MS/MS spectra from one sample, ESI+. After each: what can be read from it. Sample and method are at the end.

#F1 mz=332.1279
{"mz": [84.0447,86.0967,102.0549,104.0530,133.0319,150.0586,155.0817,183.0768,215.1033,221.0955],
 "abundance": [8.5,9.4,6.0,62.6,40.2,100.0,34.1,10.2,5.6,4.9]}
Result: Tentatively Glu-Ala-Met, CSCCC(NC(=O)C(C)NC(=O)C(N)CCC(=O)O)C(=O)O or a related isomer (C13H23N3O6S, [M+H-H2O]+). (p = 0.50). Eluted at 1.3 min.
Annotated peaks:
- m/z 84.0447 C4H6NO+
- m/z 86.0967 C5H12N+
- m/z 102.0549 C4H8NO2+
- m/z 104.0530 C4H10NS+
- m/z 133.0319 C5H9O2S+
- m/z 150.0586 C5H12NO2S+
- m/z 155.0817 C7H11N2O2+
- m/z 183.0768 C8H11N2O3+
- m/z 215.1033 C9H15N2O4+
- m/z 221.0955 C8H17N2O3S+
Structure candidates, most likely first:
- Glu-Ala-Met, CSCCC(NC(=O)C(C)NC(=O)C(N)CCC(=O)O)C(=O)O as [M+H-H2O]+: 29%
- CSCCC(NC(=O)C(C)NC(=O)C1CCC(=O)N1)C(=O)O as [M+H]+ (in silico): 10%
- other: 61%

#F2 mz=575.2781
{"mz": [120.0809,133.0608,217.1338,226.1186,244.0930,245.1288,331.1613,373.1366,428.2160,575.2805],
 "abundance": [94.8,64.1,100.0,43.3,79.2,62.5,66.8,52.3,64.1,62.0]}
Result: By mass alone: 120.0809 C8H10N+. No confident formula. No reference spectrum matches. Eluted at 1.3 min.

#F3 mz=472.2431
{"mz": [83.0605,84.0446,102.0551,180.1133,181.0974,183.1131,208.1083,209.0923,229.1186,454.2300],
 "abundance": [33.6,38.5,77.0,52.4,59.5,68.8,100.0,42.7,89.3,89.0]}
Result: Likely formula C20H33N5O8 ([M+H]+, ion C20H34N5O8+). (p = 0.72). Eluted at 1.3 min.
Annotated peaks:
- m/z 83.0605 C4H7N2+
- m/z 84.0446 C4H6NO+
- m/z 102.0551 C4H8NO2+
- m/z 180.1133 C9H14N3O+
- m/z 181.0974 C9H13N2O2+
- m/z 183.1131 C9H15N2O2+
- m/z 208.1083 C10H14N3O2+
- m/z 209.0923 C10H13N2O3+
- m/z 229.1186 C10H17N2O4+
- m/z 454.2300 C20H32N5O7+ loss of H2O
Structure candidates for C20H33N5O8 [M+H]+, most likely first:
- CC(C)C(NC(=O)C(CCC(=O)O)NC(=O)C1CCCN1C(=O)C(N)CCC(N)=O)C(=O)O (in silico): 13%
- CC(C)C(NC(=O)C(CCC(=O)O)NC(=O)C(CCC(N)=O)NC(=O)C1CCCN1)C(=O)O (in silico): 3%
- other: 84%

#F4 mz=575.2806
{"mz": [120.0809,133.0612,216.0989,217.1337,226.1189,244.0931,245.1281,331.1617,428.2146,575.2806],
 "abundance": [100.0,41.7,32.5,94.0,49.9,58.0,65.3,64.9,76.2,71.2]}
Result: [M+H]+ of C27H38N6O8; probably NC(=O)CCC(NC(=O)C1CCCN1C(=O)C1CCCN1C(=O)C(N)Cc1ccccc1)C(=O)NC(CO)C(=O)O or a near isomer. Class: Polypeptides. This scan alone may not settle the call. (p = 0.72). Eluted at 1.3 min.
Annotated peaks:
- m/z 120.0809 C8H10N+
- m/z 133.0612 C4H9N2O3+
- m/z 216.0989 C8H14N3O4+
- m/z 217.1337 C13H17N2O+
- m/z 226.1189 C10H16N3O3+
- m/z 244.0931 C9H14N3O5+
- m/z 245.1281 C14H17N2O2+
- m/z 331.1617 C13H23N4O6+
- m/z 428.2146 C18H30N5O7+
- m/z 575.2806 precursor
Structure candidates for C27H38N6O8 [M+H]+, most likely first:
- NC(=O)CCC(NC(=O)C1CCCN1C(=O)C1CCCN1C(=O)C(N)Cc1ccccc1)C(=O)NC(CO)C(=O)O: 72%
- other: 28%

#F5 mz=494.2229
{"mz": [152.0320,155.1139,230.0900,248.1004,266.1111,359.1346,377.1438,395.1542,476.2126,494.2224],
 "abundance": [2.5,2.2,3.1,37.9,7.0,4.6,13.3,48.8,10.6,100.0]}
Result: Likely formula C20H33N5O8 ([M+Na]+, ion C20H33N5NaO8+). (p = 0.82). Eluted at 1.4 min.
Annotated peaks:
- m/z 152.0320 C5H7NNaO3+
- m/z 476.2126 C20H31N5NaO7+ loss of H2O
- m/z 494.2224 precursor

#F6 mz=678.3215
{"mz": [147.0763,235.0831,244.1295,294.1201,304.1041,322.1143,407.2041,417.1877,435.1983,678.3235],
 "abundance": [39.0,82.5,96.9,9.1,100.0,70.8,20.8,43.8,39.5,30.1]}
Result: Ion formula probably C29H44N9O10+. Class: Polypeptides. (p = 0.85). Eluted at 1.4 min.
Annotated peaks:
- m/z 147.0763 C5H11N2O3+
- m/z 235.0831 C10H11N4O3+
- m/z 678.3235 precursor

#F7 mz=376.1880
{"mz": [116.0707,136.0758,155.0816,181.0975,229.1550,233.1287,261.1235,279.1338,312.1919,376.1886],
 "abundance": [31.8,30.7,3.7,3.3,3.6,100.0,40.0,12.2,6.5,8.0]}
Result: [M+H]+ of C19H25N3O5; probably Pro-Tyr-Pro, O=C(NC(Cc1ccc(O)cc1)C(=O)N1CCCC1C(=O)O)C1CCCN1 or a near isomer. (p = 0.72). Eluted at 1.4 min.
Annotated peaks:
- m/z 116.0707 C5H10NO2+
- m/z 136.0758 C8H10NO+
- m/z 233.1287 C13H17N2O2+
- m/z 261.1235 C14H17N2O3+
- m/z 279.1338 C14H19N2O4+ loss of C5H7NO
- m/z 376.1886 precursor
Structure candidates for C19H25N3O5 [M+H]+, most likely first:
- Pro-Tyr-Pro, O=C(NC(Cc1ccc(O)cc1)C(=O)N1CCCC1C(=O)O)C1CCCN1: 72%
- other: 28%

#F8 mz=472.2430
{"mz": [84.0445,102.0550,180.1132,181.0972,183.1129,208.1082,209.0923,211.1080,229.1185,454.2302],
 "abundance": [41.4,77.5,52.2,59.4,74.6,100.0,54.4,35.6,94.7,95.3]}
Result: Likely formula C20H33N5O8 ([M+H]+, ion C20H34N5O8+). (p = 0.72). Eluted at 1.4 min.
Annotated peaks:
- m/z 84.0445 C4H6NO+
- m/z 102.0550 C4H8NO2+
- m/z 180.1132 C9H14N3O+
- m/z 181.0972 C9H13N2O2+
- m/z 183.1129 C9H15N2O2+
- m/z 208.1082 C10H14N3O2+
- m/z 209.0923 C10H13N2O3+
- m/z 211.1080 C10H15N2O3+
- m/z 229.1185 C10H17N2O4+
- m/z 454.2302 C20H32N5O7+ loss of H2O
Structure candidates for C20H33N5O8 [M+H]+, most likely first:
- CC(C)C(NC(=O)C(CCC(=O)O)NC(=O)C1CCCN1C(=O)C(N)CCC(N)=O)C(=O)O (in silico): 13%
- CC(C)C(NC(=O)C(CCC(=O)O)NC(=O)C(CCC(N)=O)NC(=O)C1CCCN1)C(=O)O (in silico): 3%
- other: 84%

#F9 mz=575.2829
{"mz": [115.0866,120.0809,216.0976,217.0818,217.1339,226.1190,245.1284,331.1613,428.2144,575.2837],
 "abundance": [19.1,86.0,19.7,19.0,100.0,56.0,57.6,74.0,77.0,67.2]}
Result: [M+H]+ of C27H38N6O8; probably NC(=O)CCC(NC(=O)C1CCCN1C(=O)C1CCCN1C(=O)C(N)Cc1ccccc1)C(=O)NC(CO)C(=O)O or a near isomer. Class: Polypeptides. (p = 0.79). Eluted at 1.4 min.
Annotated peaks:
- m/z 115.0866 C5H11N2O+
- m/z 120.0809 C8H10N+
- m/z 216.0976 C8H14N3O4+
- m/z 217.0818 C8H13N2O5+
- m/z 217.1339 C13H17N2O+
- m/z 226.1190 C10H16N3O3+
- m/z 245.1284 C14H17N2O2+
- m/z 331.1613 C13H23N4O6+
- m/z 428.2144 C18H30N5O7+
- m/z 575.2837 precursor
Structure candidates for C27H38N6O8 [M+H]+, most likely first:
- NC(=O)CCC(NC(=O)C1CCCN1C(=O)C1CCCN1C(=O)C(N)Cc1ccccc1)C(=O)NC(CO)C(=O)O: 79%
- other: 21%

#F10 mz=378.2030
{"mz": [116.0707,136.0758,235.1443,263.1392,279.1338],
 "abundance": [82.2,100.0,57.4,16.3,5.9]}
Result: Tentatively Tyr-Val-Pro, CC(C)C(NC(=O)C(N)Cc1ccc(O)cc1)C(=O)N1CCCC1C(=O)O or a related isomer (C19H27N3O5, [M+H]+). Class: Carboxylic acids and derivatives. (p = 0.52). Eluted at 1.5 min.
Annotated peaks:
- m/z 116.0707 C5H10NO2+
- m/z 136.0758 C8H10NO+
- m/z 235.1443 C13H19N2O2+
- m/z 263.1392 C14H19N2O3+
- m/z 279.1338 C14H19N2O4+ loss of C5H9NO
Structure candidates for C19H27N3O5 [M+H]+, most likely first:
- Val-Tyr-Pro, CC(C)C(N)C(=O)NC(Cc1ccc(O)cc1)C(=O)N1CCCC1C(=O)O: 27%
- Tyr-Val-Pro, CC(C)C(NC(=O)C(N)Cc1ccc(O)cc1)C(=O)N1CCCC1C(=O)O: 20%
- other: 53%

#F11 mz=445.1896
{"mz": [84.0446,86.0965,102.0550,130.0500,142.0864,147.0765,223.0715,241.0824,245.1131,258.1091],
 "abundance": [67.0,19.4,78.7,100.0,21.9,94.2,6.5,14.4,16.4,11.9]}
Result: By mass alone: 147.0765 C5H11N2O3+, 130.0500 C5H8NO3+, 102.0550 C4H8NO2+, 86.0965 C5H12N+, 84.0446 C4H6NO+. Tentative formulas, best first: C23H30N2O5P+ (93% of fragment height). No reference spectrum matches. Eluted at 1.5 min.

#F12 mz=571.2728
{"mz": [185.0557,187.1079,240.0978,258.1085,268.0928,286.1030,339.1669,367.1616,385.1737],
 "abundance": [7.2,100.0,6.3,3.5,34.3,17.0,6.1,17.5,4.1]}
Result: Likely formula C24H38N6O10 ([M+H]+, ion C24H39N6O10+). (p = 0.83). Eluted at 1.5 min.
Annotated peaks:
- m/z 185.0557 C7H9N2O4+
- m/z 187.1079 C8H15N2O3+
- m/z 240.0978 C10H14N3O4+
- m/z 268.0928 C11H14N3O5+
- m/z 286.1030 C11H16N3O6+

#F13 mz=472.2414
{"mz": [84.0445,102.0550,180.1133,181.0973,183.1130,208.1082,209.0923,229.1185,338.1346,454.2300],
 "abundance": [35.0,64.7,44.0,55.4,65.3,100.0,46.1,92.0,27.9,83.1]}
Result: Likely formula C20H33N5O8 ([M+H]+, ion C20H34N5O8+). (p = 0.72). Eluted at 1.5 min.
Annotated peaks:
- m/z 84.0445 C4H6NO+
- m/z 102.0550 C4H8NO2+
- m/z 180.1133 C9H14N3O+
- m/z 181.0973 C9H13N2O2+
- m/z 183.1130 C9H15N2O2+
- m/z 208.1082 C10H14N3O2+
- m/z 209.0923 C10H13N2O3+
- m/z 229.1185 C10H17N2O4+
- m/z 338.1346 C15H20N3O6+
- m/z 454.2300 C20H32N5O7+ loss of H2O
Structure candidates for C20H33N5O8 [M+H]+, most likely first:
- CC(C)C(NC(=O)C(CCC(=O)O)NC(=O)C1CCCN1C(=O)C(N)CCC(N)=O)C(=O)O (in silico): 13%
- CC(C)C(NC(=O)C(CCC(=O)O)NC(=O)C(CCC(N)=O)NC(=O)C1CCCN1)C(=O)O (in silico): 3%
- other: 84%

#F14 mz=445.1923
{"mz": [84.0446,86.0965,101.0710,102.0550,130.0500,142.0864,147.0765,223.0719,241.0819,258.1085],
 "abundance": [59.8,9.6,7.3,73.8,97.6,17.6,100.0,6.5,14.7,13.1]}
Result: Probably not a sample metabolite as such: magnesium adduct ion, MgC16H36NO9Cl+. (p = 0.55). Eluted at 1.5 min.

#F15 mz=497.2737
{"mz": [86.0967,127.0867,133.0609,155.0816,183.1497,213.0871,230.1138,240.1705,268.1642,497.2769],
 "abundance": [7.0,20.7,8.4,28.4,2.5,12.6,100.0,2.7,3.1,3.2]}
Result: Tentatively CCC(C)C(NC(=O)C1CCCN1C(=O)CN)C(=O)N1CCCC1C(=O)NC(CC(N)=O)C(=O)O or a related isomer (C22H36N6O7, [M+H]+). Class: Polypeptides. (p = 0.52). Eluted at 1.6 min.
Annotated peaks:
- m/z 86.0967 C5H12N+
- m/z 127.0867 C6H11N2O+
- m/z 133.0609 C4H9N2O3+
- m/z 155.0816 C7H11N2O2+
- m/z 213.0871 C9H13N2O4+
- m/z 230.1138 C9H16N3O4+
- m/z 497.2769 precursor
Structure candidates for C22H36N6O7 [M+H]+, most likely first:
- CCC(C)C(NC(=O)C1CCCN1C(=O)CN)C(=O)N1CCCC1C(=O)NC(CC(N)=O)C(=O)O: 30%
- CC(C)CC(NC(=O)C1CCCN1C(=O)CN)C(=O)N1CCCC1C(=O)NC(CC(N)=O)C(=O)O (in silico): 10%
- other: 60%

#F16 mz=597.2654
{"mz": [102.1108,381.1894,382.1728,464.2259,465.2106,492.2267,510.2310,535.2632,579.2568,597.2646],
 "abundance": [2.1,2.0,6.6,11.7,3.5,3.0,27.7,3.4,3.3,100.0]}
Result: Likely formula C27H38N6O8 ([M+Na]+, ion C27H38N6NaO8+). (p = 0.80). Eluted at 1.6 min.
Annotated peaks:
- m/z 492.2267 C26H30N5O5+
- m/z 510.2310 C24H33N5NaO6+ loss of C3H5NO2
- m/z 535.2632 C26H36N6NaO5+ loss of CH2O3
- m/z 579.2568 C27H36N6NaO7+ loss of H2O
- m/z 597.2646 precursor
Structure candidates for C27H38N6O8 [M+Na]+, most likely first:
- NC(=O)CCC(NC(=O)C1CCCN1C(=O)C1CCCN1C(=O)C(N)Cc1ccccc1)C(=O)NC(CO)C(=O)O: 43%
- other: 57%

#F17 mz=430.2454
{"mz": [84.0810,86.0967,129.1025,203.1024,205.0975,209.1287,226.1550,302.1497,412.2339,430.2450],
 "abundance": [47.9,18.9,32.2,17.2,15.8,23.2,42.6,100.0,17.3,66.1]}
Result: [M+H]+ of C22H31N5O4; probably NCCCCC(N)C(=O)N1CCCC1C(=O)NC(Cc1c[nH]c2ccccc12)C(=O)O or a near isomer. Class: Carboxylic acids and derivatives. (p = 0.72). Eluted at 1.6 min.
Annotated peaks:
- m/z 84.0810 C5H10N+
- m/z 86.0967 C5H12N+
- m/z 129.1025 C6H13N2O+
- m/z 203.1024 C8H15N2O4+
- m/z 205.0975 C11H13N2O2+
- m/z 209.1287 C11H17N2O2+
- m/z 226.1550 C11H20N3O2+
- m/z 302.1497 C16H20N3O3+
- m/z 412.2339 C22H30N5O3+ loss of H2O
- m/z 430.2450 precursor
Structure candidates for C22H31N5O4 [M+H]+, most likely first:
- NCCCCC(N)C(=O)N1CCCC1C(=O)NC(Cc1c[nH]c2ccccc12)C(=O)O: 72%
- other: 28%

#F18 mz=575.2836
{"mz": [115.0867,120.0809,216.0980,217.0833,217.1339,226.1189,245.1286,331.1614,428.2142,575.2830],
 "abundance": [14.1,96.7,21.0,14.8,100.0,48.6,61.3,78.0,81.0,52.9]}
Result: [M+H]+ of C27H38N6O8; probably NC(=O)CCC(NC(=O)C1CCCN1C(=O)C1CCCN1C(=O)C(N)Cc1ccccc1)C(=O)NC(CO)C(=O)O or a near isomer. (p = 0.79). Eluted at 1.6 min.
Annotated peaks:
- m/z 115.0867 C5H11N2O+
- m/z 120.0809 C8H10N+
- m/z 216.0980 C8H14N3O4+
- m/z 217.1339 C13H17N2O+
- m/z 226.1189 C10H16N3O3+
- m/z 245.1286 C14H17N2O2+
- m/z 331.1614 C13H23N4O6+
- m/z 428.2142 C18H30N5O7+
- m/z 575.2830 precursor
Structure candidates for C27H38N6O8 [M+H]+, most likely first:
- NC(=O)CCC(NC(=O)C1CCCN1C(=O)C1CCCN1C(=O)C(N)Cc1ccccc1)C(=O)NC(CO)C(=O)O: 79%
- other: 21%

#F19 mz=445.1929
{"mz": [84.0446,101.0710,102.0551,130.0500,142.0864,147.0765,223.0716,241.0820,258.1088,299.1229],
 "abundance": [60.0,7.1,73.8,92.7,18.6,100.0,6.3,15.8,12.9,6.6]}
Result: Probably not a sample metabolite as such: magnesium adduct ion, MgC16H36NO9Cl+. (p = 0.55). Eluted at 1.6 min.

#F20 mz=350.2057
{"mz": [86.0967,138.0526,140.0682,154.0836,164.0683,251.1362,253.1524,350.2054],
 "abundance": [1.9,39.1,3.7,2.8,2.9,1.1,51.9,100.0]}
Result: Likely formula C16H29N3O4 ([M+Na]+, ion C16H29N3NaO4+). Class: Carboxylic acids and derivatives. (p = 0.99). Eluted at 1.7 min.
Annotated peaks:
- m/z 138.0526 C5H9NNaO2+
- m/z 140.0682 C5H11NNaO2+
- m/z 154.0836 C6H13NNaO2+
- m/z 164.0683 C7H11NNaO2+
- m/z 253.1524 C11H22N2NaO3+ loss of C5H7NO
- m/z 350.2054 precursor
Structure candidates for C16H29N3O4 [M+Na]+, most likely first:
- Val-Leu-Pro, CC(C)CC(NC(=O)C(N)C(C)C)C(=O)N1CCCC1C(=O)O: 22%
- Val-Ile-Pro, CCC(C)C(NC(=O)C(N)C(C)C)C(=O)N1CCCC1C(=O)O: 14%
- other: 64%

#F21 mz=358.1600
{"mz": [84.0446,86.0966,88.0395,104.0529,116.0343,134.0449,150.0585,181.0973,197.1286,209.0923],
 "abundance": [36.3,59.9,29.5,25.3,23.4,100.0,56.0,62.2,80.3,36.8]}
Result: Likely formula C15H23N3O7 ([M+H]+, ion C15H24N3O7+). This scan alone may not settle the call. (p = 0.86). Eluted at 1.7 min.
Annotated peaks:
- m/z 84.0446 C4H6NO+
- m/z 86.0966 C5H12N+
- m/z 88.0395 C3H6NO2+
- m/z 116.0343 C4H6NO3+
- m/z 134.0449 C4H8NO4+
- m/z 181.0973 C9H13N2O2+
- m/z 197.1286 C10H17N2O2+
- m/z 209.0923 C10H13N2O3+
Structure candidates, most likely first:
- CC(C)CC(NC(=O)C1CCC(=O)N1)C(=O)NC(CC(=O)O)C(=O)O as [M+H]+ (in silico): 14%
- Glu-Leu-Asp, CC(C)CC(NC(=O)C(N)CCC(=O)O)C(=O)NC(CC(=O)O)C(=O)O as [M+H-H2O]+: 4%
- other: 82%

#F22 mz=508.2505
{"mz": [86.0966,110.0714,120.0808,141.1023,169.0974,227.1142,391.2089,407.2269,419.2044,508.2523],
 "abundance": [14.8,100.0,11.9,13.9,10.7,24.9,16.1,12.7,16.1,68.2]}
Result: Likely formula C22H33N7O7 ([M+H]+, ion C22H34N7O7+). This scan alone may not settle the call. (p = 0.81). Eluted at 1.7 min.
Annotated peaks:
- m/z 86.0966 C5H12N+
- m/z 110.0714 C5H8N3+
- m/z 120.0808 C8H10N+
- m/z 141.1023 C7H13N2O+
- m/z 169.0974 C8H13N2O2+
- m/z 391.2089 C18H27N6O4+
- m/z 419.2044 C19H27N6O5+ loss of C3H7NO2
- m/z 508.2523 precursor
Structure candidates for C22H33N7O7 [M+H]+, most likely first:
- CCC(C)C(NC(=O)CNC(=O)C1CCC(=O)N1)C(=O)NC(Cc1cnc[nH]1)C(=O)NC(C)C(=O)O (in silico): 17%
- other: 83%

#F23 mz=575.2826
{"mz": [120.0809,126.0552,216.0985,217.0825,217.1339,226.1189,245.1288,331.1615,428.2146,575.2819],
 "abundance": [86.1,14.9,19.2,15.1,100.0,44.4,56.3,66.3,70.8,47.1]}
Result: [M+H]+ of C27H38N6O8; probably NC(=O)CCC(NC(=O)C1CCCN1C(=O)C1CCCN1C(=O)C(N)Cc1ccccc1)C(=O)NC(CO)C(=O)O or a near isomer. Class: Polypeptides. (p = 0.79). Eluted at 1.7 min.
Annotated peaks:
- m/z 120.0809 C8H10N+
- m/z 126.0552 C6H8NO2+
- m/z 216.0985 C8H14N3O4+
- m/z 217.1339 C13H17N2O+
- m/z 226.1189 C10H16N3O3+
- m/z 245.1288 C14H17N2O2+
- m/z 331.1615 C13H23N4O6+
- m/z 428.2146 C18H30N5O7+
- m/z 575.2819 precursor
Structure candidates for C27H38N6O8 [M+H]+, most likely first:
- NC(=O)CCC(NC(=O)C1CCCN1C(=O)C1CCCN1C(=O)C(N)Cc1ccccc1)C(=O)NC(CO)C(=O)O: 79%
- other: 21%

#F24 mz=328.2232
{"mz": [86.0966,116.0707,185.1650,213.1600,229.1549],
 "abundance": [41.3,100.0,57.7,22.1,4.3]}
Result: Tentatively Ile-Val-Pro, CCC(C)C(N)C(=O)NC(C(=O)N1CCCC1C(=O)O)C(C)C or a related isomer (C16H29N3O4, [M+H]+). Class: Carboxylic acids and derivatives. (p = 0.52). Eluted at 1.7 min.
Annotated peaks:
- m/z 86.0966 C5H12N+
- m/z 116.0707 C5H10NO2+
- m/z 185.1650 C10H21N2O+
- m/z 213.1600 C11H21N2O2+
- m/z 229.1549 C11H21N2O3+ loss of C5H9NO
Structure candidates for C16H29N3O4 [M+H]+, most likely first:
- Val-Leu-Pro, CC(C)CC(NC(=O)C(N)C(C)C)C(=O)N1CCCC1C(=O)O: 29%
- Val-Ile-Pro, CCC(C)C(NC(=O)C(N)C(C)C)C(=O)N1CCCC1C(=O)O: 14%
- Ile-Val-Pro, CCC(C)C(N)C(=O)NC(C(=O)N1CCCC1C(=O)O)C(C)C: 6%
- Leu-Val-Pro, CC(C)CC(N)C(=O)NC(C(=O)N1CCCC1C(=O)O)C(C)C: 5%
- other: 46%

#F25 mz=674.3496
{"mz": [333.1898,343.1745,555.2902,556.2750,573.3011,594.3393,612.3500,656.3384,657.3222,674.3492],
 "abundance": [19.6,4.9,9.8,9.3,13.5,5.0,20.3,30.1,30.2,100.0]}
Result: Ion formula probably C30H49N7NaO9+. (p = 0.64). Eluted at 1.8 min.
Annotated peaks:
- m/z 612.3500 C29H47N7NaO6+ loss of CH2O3
- m/z 656.3384 C30H47N7NaO8+ loss of H2O
- m/z 657.3222 C30H46N6NaO9+ loss of NH3
- m/z 674.3492 precursor

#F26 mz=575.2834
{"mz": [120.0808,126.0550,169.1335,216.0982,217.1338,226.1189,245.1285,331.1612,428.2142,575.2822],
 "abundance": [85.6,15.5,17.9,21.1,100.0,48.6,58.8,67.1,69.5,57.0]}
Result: [M+H]+ of C27H38N6O8; probably NC(=O)CCC(NC(=O)C1CCCN1C(=O)C1CCCN1C(=O)C(N)Cc1ccccc1)C(=O)NC(CO)C(=O)O or a near isomer. Class: Polypeptides. (p = 0.78). Eluted at 1.8 min.
Annotated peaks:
- m/z 120.0808 C8H10N+
- m/z 126.0550 C6H8NO2+
- m/z 169.1335 C9H17N2O+
- m/z 216.0982 C8H14N3O4+
- m/z 217.1338 C13H17N2O+
- m/z 226.1189 C10H16N3O3+
- m/z 245.1285 C14H17N2O2+
- m/z 331.1612 C13H23N4O6+
- m/z 428.2142 C18H30N5O7+
- m/z 575.2822 precursor
Structure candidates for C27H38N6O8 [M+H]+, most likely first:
- NC(=O)CCC(NC(=O)C1CCCN1C(=O)C1CCCN1C(=O)C(N)Cc1ccccc1)C(=O)NC(CO)C(=O)O: 78%
- other: 22%

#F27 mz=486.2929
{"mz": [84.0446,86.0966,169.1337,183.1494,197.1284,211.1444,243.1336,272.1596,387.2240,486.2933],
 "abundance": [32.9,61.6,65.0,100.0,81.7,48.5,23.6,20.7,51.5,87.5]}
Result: Likely formula C22H39N5O7 ([M+H]+, ion C22H40N5O7+). (p = 0.71). Eluted at 1.8 min.
Annotated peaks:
- m/z 84.0446 C4H6NO+
- m/z 86.0966 C5H12N+
- m/z 169.1337 C9H17N2O+
- m/z 183.1494 C10H19N2O+
- m/z 197.1284 C10H17N2O2+
- m/z 211.1444 C11H19N2O2+
- m/z 243.1336 C11H19N2O4+
- m/z 272.1596 C12H22N3O4+
- m/z 387.2240 C17H31N4O6+ loss of C5H9NO
- m/z 486.2933 precursor

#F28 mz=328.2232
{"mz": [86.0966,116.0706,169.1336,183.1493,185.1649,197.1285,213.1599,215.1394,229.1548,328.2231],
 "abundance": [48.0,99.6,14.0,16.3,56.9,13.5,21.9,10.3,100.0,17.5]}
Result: Likely formula C16H29N3O4 ([M+H]+, ion C16H30N3O4+). (p = 1.00). Eluted at 1.8 min.
Annotated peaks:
- m/z 86.0966 C5H12N+
- m/z 116.0706 C5H10NO2+
- m/z 169.1336 C9H17N2O+
- m/z 183.1493 C10H19N2O+
- m/z 185.1649 C10H21N2O+
- m/z 197.1285 C10H17N2O2+
- m/z 213.1599 C11H21N2O2+
- m/z 215.1394 C10H19N2O3+
- m/z 229.1548 C11H21N2O3+ loss of C5H9NO
- m/z 328.2231 precursor
Structure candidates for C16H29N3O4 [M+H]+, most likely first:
- Val-Leu-Pro, CC(C)CC(NC(=O)C(N)C(C)C)C(=O)N1CCCC1C(=O)O: 30%
- Val-Ile-Pro, CCC(C)C(NC(=O)C(N)C(C)C)C(=O)N1CCCC1C(=O)O: 11%
- Diprotin B, CC(C)CC(NC(=O)C1CCCN1C(=O)C(N)C(C)C)C(=O)O: 6%
- Leu-Val-Pro, CC(C)CC(N)C(=O)NC(C(=O)N1CCCC1C(=O)O)C(C)C: 3%
- CCC(C)C(NC(=O)C1CCCN1C(=O)C(N)C(C)C)C(=O)O: 3%
- other: 47%

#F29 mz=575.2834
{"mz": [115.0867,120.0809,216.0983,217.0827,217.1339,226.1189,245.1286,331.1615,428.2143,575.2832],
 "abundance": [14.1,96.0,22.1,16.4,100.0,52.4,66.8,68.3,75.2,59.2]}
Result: [M+H]+ of C27H38N6O8; probably NC(=O)CCC(NC(=O)C1CCCN1C(=O)C1CCCN1C(=O)C(N)Cc1ccccc1)C(=O)NC(CO)C(=O)O or a near isomer. Class: Polypeptides. (p = 0.79). Eluted at 1.9 min.
Annotated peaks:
- m/z 115.0867 C5H11N2O+
- m/z 120.0809 C8H10N+
- m/z 216.0983 C8H14N3O4+
- m/z 217.1339 C13H17N2O+
- m/z 226.1189 C10H16N3O3+
- m/z 245.1286 C14H17N2O2+
- m/z 331.1615 C13H23N4O6+
- m/z 428.2143 C18H30N5O7+
- m/z 575.2832 precursor
Structure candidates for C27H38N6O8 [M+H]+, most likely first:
- NC(=O)CCC(NC(=O)C1CCCN1C(=O)C1CCCN1C(=O)C(N)Cc1ccccc1)C(=O)NC(CO)C(=O)O: 79%
- other: 21%

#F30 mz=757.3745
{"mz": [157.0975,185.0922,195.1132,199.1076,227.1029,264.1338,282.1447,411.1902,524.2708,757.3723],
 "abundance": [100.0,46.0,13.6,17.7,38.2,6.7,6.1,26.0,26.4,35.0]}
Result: Likely formula C32H52N8O13 ([M+H]+, ion C32H53N8O13+). (p = 0.80). Eluted at 1.9 min.
Annotated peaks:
- m/z 157.0975 C7H13N2O2+
- m/z 185.0922 C8H13N2O3+
- m/z 195.1132 C10H15N2O2+
- m/z 199.1076 C9H15N2O3+
- m/z 264.1338 C13H18N3O3+
- m/z 757.3723 precursor

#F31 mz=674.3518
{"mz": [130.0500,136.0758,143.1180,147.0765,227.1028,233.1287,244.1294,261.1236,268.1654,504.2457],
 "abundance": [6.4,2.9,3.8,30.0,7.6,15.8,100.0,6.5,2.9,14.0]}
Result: Likely formula C30H49N7O9 ([M+Na]+, ion C30H49N7NaO9+). Class: Polypeptides. This ion alone may not settle the call. (p = 0.89). Eluted at 1.9 min.
Annotated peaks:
- m/z 130.0500 C5H8NO3+
- m/z 147.0765 C5H11N2O3+
- m/z 233.1287 C13H17N2O2+
- m/z 261.1236 C14H17N2O3+

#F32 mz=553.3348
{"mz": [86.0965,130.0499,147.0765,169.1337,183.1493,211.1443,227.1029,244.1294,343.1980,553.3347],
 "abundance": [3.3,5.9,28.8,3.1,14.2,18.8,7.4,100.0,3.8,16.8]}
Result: Tentatively CC(C)CC(N)C(=O)N1CCCC1C(=O)NC(C(=O)N1CCCC1C(=O)NC(CCC(N)=O)C(=O)O)C(C)C or a related isomer (C26H44N6O7, [M+H]+). (p = 0.54). Eluted at 2.0 min.
Annotated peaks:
- m/z 130.0499 C5H8NO3+
- m/z 147.0765 C5H11N2O3+
- m/z 183.1493 C10H19N2O+
- m/z 211.1443 C11H19N2O2+
- m/z 244.1294 C10H18N3O4+
- m/z 553.3347 precursor
Structure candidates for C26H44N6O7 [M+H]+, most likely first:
- CC(C)CC(N)C(=O)N1CCCC1C(=O)NC(C(=O)N1CCCC1C(=O)NC(CCC(N)=O)C(=O)O)C(C)C: 54%
- CCC(C)C(N)C(=O)N1CCCC1C(=O)NC(C(=O)N1CCCC1C(=O)NC(CCC(N)=O)C(=O)O)C(C)C (in silico): 7%
- other: 39%

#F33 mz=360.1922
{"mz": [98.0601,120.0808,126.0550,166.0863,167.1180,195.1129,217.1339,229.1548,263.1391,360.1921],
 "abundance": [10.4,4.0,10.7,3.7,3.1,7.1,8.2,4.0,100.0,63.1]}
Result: Tentatively Pro-Pro-Phe, O=C(O)C(Cc1ccccc1)NC(=O)C1CCCN1C(=O)C1CCCN1 or a related isomer (C19H25N3O4, [M+H]+). Class: Polypeptides. (p = 0.53). Eluted at 2.0 min.
Annotated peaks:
- m/z 98.0601 C5H8NO+
- m/z 126.0550 C6H8NO2+
- m/z 195.1129 C10H15N2O2+
- m/z 217.1339 C13H17N2O+
- m/z 263.1391 C14H19N2O3+ loss of C5H7NO
- m/z 360.1921 precursor
Structure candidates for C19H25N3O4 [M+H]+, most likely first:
- Pro-Pro-Phe, O=C(O)C(Cc1ccccc1)NC(=O)C1CCCN1C(=O)C1CCCN1: 38%
- Pro-Phe-Pro, O=C(NC(Cc1ccccc1)C(=O)N1CCCC1C(=O)O)C1CCCN1: 9%
- other: 53%

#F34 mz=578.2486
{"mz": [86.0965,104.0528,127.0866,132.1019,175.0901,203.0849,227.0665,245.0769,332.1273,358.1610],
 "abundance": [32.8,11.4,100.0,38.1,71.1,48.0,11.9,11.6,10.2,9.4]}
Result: By mass alone: 86.0965 C5H12N+. No confident formula. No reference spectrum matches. Eluted at 2.1 min.

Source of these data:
Listed for the study as a whole: Pseudomonas, Bacillus
Instrument: Q Exactive
Time: 48 hours
Dataset: Pseud Bac timecourse
MassIVE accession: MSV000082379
